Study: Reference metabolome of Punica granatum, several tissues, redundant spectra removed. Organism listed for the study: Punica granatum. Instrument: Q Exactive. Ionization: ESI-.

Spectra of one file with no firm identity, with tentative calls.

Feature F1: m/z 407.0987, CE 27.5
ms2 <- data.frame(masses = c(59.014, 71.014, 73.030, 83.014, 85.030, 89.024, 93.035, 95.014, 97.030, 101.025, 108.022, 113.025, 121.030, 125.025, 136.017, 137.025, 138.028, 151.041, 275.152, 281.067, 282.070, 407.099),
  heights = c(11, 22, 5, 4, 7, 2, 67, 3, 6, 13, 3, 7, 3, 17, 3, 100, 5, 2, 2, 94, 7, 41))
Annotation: [M-H]- of C19H20O10; probably Cc1occc(=O)c1OC1OC(COC(=O)c2ccc(O)cc2)C(O)C(O)C1O or a near isomer.
Possible structures for C19H20O10 [M-H]- (probability): 0.80 Cc1occc(=O)c1OC1OC(COC(=O)c2ccc(O)cc2)C(O)C(O)C1O; 0.20 something else
Assigned peaks: 59.014 C2H3O2-; 71.014 C3H3O2-; 73.030 C3H5O2-; 83.014 C4H3O2-; 85.030 C4H5O2-; 93.035 C6H5O-; 97.030 C5H5O2-; 101.025 C4H5O3-; 113.025 C5H5O3-; 125.025 C6H5O3-; 137.025 C7H5O3-; 281.067 C13H13O7-; 407.099 precursor

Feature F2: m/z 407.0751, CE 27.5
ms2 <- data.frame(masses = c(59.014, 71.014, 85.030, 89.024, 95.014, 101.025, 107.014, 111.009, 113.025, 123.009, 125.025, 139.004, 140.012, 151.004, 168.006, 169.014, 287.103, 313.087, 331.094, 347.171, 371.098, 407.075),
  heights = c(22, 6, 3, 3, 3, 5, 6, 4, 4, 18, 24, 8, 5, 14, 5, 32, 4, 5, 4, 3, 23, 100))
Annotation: Best ion formula, uncertain: C16H20ClO10-.
Assigned peaks: 59.014 C2H3O2-; 71.014 C3H3O2-; 85.030 C4H5O2-; 89.024 C3H5O3-; 95.014 C5H3O2-; 101.025 C4H5O3-; 111.009 C5H3O3-; 113.025 C5H5O3-; 125.025 C6H5O3-; 140.012 C6H4O4-•; 168.006 C7H4O5-•; 169.014 C7H5O5-; 371.098 C16H19O10-; 407.075 precursor

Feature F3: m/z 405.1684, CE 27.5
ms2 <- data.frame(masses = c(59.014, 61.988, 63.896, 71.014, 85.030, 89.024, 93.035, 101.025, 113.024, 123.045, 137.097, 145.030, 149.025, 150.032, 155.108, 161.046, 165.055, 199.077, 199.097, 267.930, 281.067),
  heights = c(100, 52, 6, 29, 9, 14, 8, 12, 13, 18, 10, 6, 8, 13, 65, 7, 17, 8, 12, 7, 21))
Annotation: By mass alone: 161.046 C6H9O5-, 155.108 C9H15O2-, 123.045 C7H7O2-, 113.024 C5H5O3-, 101.025 C4H5O3-, 93.035 C6H5O-, 89.024 C3H5O3-, 85.030 C4H5O2-, 71.014 C3H3O2-, 59.014 C2H3O2-.

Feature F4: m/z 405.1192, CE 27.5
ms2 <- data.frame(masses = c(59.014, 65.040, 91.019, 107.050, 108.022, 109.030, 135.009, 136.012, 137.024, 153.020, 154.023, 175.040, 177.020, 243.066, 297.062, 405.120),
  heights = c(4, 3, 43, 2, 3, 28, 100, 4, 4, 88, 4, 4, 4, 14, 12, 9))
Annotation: [M-H]- of C20H22O9; a weak lead is O=C(OCc1ccccc1)c1ccc(OC2OC(CO)C(O)C(O)C2O)cc1O or something close to it.
Possible structures for C20H22O9 [M-H]- (probability): 0.30 O=C(OCc1ccccc1)c1c(O)cccc1OC1OC(CO)C(O)C(O)C1O; 0.03 O=C(OCc1ccccc1)c1ccc(OC2OC(CO)C(O)C(O)C2O)cc1O; 0.03 trichocarpin, O=C(OCc1ccccc1)c1cc(O)ccc1OC1OC(CO)C(O)C(O)C1O; 0.64 something else
Assigned peaks: 59.014 C2H3O2-; 109.030 C6H5O2-; 153.020 C7H5O4-; 243.066 C14H11O4-; 297.062 C13H13O8-; 405.120 precursor

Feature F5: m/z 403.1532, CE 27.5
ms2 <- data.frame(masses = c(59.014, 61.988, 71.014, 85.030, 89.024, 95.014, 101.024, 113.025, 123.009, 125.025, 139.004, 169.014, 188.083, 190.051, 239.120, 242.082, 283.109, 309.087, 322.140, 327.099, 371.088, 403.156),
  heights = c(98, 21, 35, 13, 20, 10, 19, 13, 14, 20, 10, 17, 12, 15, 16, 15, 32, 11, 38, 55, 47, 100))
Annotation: By mass alone: 125.025 C6H5O3-, 113.025 C5H5O3-, 101.024 C4H5O3-, 95.014 C5H3O2-, 89.024 C3H5O3-, 85.030 C4H5O2-, 71.014 C3H3O2-, 59.014 C2H3O2-.

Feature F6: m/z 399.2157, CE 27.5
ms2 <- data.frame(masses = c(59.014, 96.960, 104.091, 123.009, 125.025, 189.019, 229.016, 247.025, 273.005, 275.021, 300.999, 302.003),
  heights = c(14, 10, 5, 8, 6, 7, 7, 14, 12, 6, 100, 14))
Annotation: By mass alone: 125.025 C6H5O3-, 59.014 C2H3O2-.

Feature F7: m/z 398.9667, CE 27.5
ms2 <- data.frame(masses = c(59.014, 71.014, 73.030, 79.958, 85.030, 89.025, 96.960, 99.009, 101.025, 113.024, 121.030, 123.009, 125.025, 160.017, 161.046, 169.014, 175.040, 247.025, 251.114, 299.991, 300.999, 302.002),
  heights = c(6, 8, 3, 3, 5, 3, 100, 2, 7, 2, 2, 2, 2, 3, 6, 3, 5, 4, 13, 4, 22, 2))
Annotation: By mass alone: 161.046 C6H9O5-, 101.025 C4H5O3-, 71.014 C3H3O2-, 59.014 C2H3O2-.

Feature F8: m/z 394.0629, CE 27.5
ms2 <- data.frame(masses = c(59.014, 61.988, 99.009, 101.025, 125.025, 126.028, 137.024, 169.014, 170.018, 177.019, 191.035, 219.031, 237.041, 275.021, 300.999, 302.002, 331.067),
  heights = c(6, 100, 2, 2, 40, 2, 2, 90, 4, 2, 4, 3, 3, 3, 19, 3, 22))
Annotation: By mass alone: 125.025 C6H5O3-, 59.014 C2H3O2-.

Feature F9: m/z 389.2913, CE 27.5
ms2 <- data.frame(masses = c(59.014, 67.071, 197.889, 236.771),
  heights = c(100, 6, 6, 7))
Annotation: Likely formula C21H42O6 ([M-H]-, ion C21H41O6-).
Assigned peaks: 59.014 C2H3O2-

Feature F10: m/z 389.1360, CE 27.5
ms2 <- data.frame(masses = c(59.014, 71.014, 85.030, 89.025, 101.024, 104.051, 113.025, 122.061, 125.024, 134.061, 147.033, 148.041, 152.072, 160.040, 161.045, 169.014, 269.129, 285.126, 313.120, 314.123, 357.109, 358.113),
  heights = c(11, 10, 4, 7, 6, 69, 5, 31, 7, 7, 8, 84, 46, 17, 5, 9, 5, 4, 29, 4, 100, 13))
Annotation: Neutral losses: CH4O to 357.109. Formula candidates: C19H21N2O7- (score 0.52, explains 91%). Top candidate: [M-H]- of C19H22N2O7. Under C19H21N2O7-: fragment formulas: 357.109 C18H17N2O6-, 313.120 C17H17N2O4-, 285.126 C16H17N2O3-, 269.129 C16H17N2O2-, 169.014 C7H5O5-, 160.040 C9H6NO2-, 152.072 C8H10NO2-, 148.041 C8H6NO2-, 134.061 C8H8NO-, 125.024 C6H5O3-, 122.061 C7H8NO-, 113.025 C5H5O3-, 104.051 C7H6N-, 101.024 C4H5O3-, 89.025 C3H5O3-, 71.014 C3H3O2-, 59.014 C2H3O2-.

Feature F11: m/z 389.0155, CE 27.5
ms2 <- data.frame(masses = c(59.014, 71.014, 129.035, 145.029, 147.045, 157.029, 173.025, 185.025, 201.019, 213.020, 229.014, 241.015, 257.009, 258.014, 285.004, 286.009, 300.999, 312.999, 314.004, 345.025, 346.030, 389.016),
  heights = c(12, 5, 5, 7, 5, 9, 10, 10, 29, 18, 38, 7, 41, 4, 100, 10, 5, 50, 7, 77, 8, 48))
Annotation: Best ion formula, uncertain: C17H9O11-.
Assigned peaks: 129.035 C9H5O-; 145.029 C9H5O2-; 345.025 C16H9O9-; 389.016 precursor

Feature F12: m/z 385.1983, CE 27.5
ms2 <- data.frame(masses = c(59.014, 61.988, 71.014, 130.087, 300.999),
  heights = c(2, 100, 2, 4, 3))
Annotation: Best ion formula, uncertain: C18H29N2O7-.

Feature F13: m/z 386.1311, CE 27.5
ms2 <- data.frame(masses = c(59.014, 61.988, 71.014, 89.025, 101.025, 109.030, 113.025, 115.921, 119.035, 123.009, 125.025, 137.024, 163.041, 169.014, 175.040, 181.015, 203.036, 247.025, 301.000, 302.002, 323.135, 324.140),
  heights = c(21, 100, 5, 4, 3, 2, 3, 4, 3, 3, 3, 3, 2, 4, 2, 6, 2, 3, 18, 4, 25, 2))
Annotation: Formula candidates: C13H24NO12- (score 0.65, explains 82%). Under C13H24NO12-: assigned ions: 181.015 C8H5O5-, 89.025 C3H5O3-, 71.014 C3H3O2-, 59.014 C2H3O2-.

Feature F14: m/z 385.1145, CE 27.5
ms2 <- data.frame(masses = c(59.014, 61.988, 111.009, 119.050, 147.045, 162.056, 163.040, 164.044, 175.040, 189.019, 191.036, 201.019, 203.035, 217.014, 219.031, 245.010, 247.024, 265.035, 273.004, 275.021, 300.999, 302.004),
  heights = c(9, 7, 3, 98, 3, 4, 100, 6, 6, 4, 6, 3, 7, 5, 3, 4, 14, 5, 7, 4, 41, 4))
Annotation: [M+CH3COO]- of C15H18O8; a weak lead is O=C(O)C=Cc1ccccc1OC1OC(CO)C(O)C(O)C1O or something close to it. Class: Organooxygen compounds.
Possible structures for C15H18O8 [M+CH3COO]- (probability): 0.60 O=C(O)C=Cc1ccccc1OC1OC(CO)C(O)C(O)C1O; 0.19 O=C(O)C=Cc1ccc(OC2OC(CO)C(O)C(O)C2O)cc1; 0.21 something else
Assigned peaks: 59.014 C2H3O2-; 119.050 C8H7O-; 163.040 C9H7O3-; 175.040 C10H7O3-; 191.036 C10H7O4-; 203.035 C11H7O4-; 265.035 C12H9O7-

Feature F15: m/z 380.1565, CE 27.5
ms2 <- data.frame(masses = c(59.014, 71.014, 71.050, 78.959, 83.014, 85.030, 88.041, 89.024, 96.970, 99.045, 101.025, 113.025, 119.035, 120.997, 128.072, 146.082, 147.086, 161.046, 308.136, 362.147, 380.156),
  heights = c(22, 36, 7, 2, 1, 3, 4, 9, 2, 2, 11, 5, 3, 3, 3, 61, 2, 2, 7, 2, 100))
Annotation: [M-H]- of C15H27NO10; probably CC(C)(COC1OC(CO)C(O)C(O)C1O)C(O)C(=O)NCCC(=O)O or a near isomer. Class: Fatty Acyls.
Possible structures for C15H27NO10 [M-H]- (probability): 0.71 CC(C)(COC1OC(CO)C(O)C(O)C1O)C(O)C(=O)NCCC(=O)O; 0.29 something else
Assigned peaks: 59.014 C2H3O2-; 71.014 C3H3O2-; 71.050 C4H7O-; 85.030 C4H5O2-; 88.041 C3H6NO2-; 89.024 C3H5O3-; 101.025 C4H5O3-; 113.025 C5H5O3-; 119.035 C4H7O4-; 128.072 C6H10NO2-; 146.082 C6H12NO3-; 308.136 C12H22NO8-; 380.156 precursor

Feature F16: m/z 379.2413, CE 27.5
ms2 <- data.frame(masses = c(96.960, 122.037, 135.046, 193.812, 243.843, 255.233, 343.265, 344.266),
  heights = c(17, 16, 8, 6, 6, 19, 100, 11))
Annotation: Best ion formula, uncertain: C23H36ClO2-.
Assigned peaks: 122.037 C7H6O2-•; 135.046 C8H7O2-; 255.233 C16H31O2-; 343.265 C23H35O2-

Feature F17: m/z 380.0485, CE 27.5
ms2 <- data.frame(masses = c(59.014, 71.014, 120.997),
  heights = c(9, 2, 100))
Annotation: By mass alone: 59.014 C2H3O2-. Formula candidates: C13H18NO8S2- (score 0.24, explains 88%).

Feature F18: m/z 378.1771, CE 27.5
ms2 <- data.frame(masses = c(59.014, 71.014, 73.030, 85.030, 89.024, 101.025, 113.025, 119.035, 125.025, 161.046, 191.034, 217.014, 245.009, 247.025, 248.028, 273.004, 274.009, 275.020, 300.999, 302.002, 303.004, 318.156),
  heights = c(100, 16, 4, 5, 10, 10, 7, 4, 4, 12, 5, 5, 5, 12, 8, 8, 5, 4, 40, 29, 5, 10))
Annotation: Best ion formula, uncertain: C16H28NO9-.
Assigned peaks: 59.014 C2H3O2-; 71.014 C3H3O2-; 85.030 C4H5O2-; 89.024 C3H5O3-; 101.025 C4H5O3-; 113.025 C5H5O3-; 119.035 C4H7O4-; 161.046 C6H9O5-; 191.034 C10H7O4-; 318.156 C14H24NO7-

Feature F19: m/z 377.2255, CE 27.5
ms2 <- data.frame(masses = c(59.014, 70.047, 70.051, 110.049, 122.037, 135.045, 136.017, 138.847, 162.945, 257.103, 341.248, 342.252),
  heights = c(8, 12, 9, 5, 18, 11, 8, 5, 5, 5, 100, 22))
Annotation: Neutral losses: HCl to 341.248. By mass alone: 59.014 C2H3O2-. Formula candidates: C23H34ClO2- (score 0.10, explains 47%).

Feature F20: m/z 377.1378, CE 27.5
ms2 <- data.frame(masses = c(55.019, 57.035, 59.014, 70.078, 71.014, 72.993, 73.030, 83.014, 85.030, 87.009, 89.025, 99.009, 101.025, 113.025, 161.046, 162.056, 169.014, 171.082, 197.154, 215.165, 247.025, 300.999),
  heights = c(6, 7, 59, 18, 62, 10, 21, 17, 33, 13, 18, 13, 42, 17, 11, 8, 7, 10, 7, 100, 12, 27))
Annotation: Formula candidates: C16H26O8P- (score 0.54, explains 83%). Top candidate: [M-H]- of C16H27O8P. Under C16H26O8P-: peaks explained: 215.165 C12H23O3-, 197.154 C12H21O2-, 171.082 C12H11O-, 169.014 C7H5O5-, 161.046 C6H9O5-, 113.025 C5H5O3-, 101.025 C4H5O3-, 99.009 C4H3O3-, 89.025 C3H5O3-, 87.009 C3H3O3-, 85.030 C4H5O2-, 83.014 C4H3O2-, 73.030 C3H5O2-, 72.993 C2HO3-, 71.014 C3H3O2-, 59.014 C2H3O2-, 57.035 C3H5O-, 55.019 C3H3O-.

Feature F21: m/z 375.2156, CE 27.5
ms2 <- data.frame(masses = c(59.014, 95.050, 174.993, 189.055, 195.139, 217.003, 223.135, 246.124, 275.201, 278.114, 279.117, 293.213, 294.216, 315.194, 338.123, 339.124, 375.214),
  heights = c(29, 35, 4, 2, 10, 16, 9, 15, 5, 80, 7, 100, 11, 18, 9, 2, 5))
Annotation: Neutral losses: C2H4O2 to 315.194. By mass alone: 95.050 C6H7O-, 59.014 C2H3O2-.

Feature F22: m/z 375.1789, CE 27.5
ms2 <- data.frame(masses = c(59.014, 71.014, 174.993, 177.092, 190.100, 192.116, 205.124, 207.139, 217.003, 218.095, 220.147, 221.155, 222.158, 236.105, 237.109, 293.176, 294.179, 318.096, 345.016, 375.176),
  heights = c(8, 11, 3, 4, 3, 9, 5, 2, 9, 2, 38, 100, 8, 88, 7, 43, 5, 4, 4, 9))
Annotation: By mass alone: 71.014 C3H3O2-, 59.014 C2H3O2-.
